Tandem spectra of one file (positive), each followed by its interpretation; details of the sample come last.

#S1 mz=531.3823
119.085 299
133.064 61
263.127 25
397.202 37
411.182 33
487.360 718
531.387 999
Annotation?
Best ion formula, uncertain: C27H56NaO8+. This ion alone may not settle the call. (p = 0.64). Observed at 124 s.

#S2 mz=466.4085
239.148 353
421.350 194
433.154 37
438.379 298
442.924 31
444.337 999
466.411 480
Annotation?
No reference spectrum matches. No formula scored well. Neutral losses: C2H4 to 438.379, C2H7N to 421.350. Observed at 127 s.

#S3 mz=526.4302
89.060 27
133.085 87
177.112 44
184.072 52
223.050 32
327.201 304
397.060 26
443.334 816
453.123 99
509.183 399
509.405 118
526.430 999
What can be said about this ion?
The ion is C27H60NO8+. This scan alone may not settle the call. Observed at 129 s.

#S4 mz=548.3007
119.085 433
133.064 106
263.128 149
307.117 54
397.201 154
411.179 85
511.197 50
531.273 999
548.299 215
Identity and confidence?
Fragment formulas: 531.273 C33H39O6+, 397.201 C24H29O5+, 263.128 C15H19O4+, 119.085 C9H11+. Ion C33H42NO6+, likely [M+NH4]+ of C33H38O6; structure open. (p = 0.90). Observed at 132 s.

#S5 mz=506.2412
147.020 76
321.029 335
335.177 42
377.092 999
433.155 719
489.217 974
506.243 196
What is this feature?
Ion C23H42NO7P2+, likely [M+NH4]+ of C23H38O7P2; structure open. (p = 0.81). Observed at 127 s.
Candidates for C23H38O7P2 [M+NH4]+, with the chance of each: 18% CC(C)(C)c1cc(C(C)(C)C)c(OP2OCC3(CO2)COP(=O)(O)OC3)c(C(C)(C)C)c1 (in silico); 82% none of these

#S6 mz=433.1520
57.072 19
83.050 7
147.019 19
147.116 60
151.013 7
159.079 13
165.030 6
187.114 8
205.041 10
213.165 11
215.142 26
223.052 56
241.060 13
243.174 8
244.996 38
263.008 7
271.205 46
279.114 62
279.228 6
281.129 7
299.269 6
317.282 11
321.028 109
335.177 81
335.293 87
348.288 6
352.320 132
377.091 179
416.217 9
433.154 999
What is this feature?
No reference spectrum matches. No formula scored well. Neutral losses: C4H8 to 377.091, H3PO4 to 335.177. Observed at 126 s.

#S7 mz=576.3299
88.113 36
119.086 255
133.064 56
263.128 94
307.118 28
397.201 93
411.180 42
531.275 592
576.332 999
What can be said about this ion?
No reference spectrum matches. Formula candidates: C28H51NO9P+ (91% of fragment height); C35H46NO6+ (94% of fragment height). By mass alone: 119.086 C9H11+, 88.113 C5H14N+. Observed at 125 s.

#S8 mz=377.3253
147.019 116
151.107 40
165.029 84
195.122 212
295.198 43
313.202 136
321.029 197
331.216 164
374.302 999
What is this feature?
Ion C21H45O5+, likely [M+H]+ of C21H44O5; structure open. Observed at 131 s.

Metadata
Source: Mus musculus
Study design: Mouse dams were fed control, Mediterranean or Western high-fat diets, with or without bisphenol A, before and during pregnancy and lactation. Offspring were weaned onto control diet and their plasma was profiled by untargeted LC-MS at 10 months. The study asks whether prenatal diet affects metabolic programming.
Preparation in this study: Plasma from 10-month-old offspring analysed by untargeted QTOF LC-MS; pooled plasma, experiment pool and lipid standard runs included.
Treatment: maternal control diet, no BPA
Material: plasma
Time: 10 months
Study: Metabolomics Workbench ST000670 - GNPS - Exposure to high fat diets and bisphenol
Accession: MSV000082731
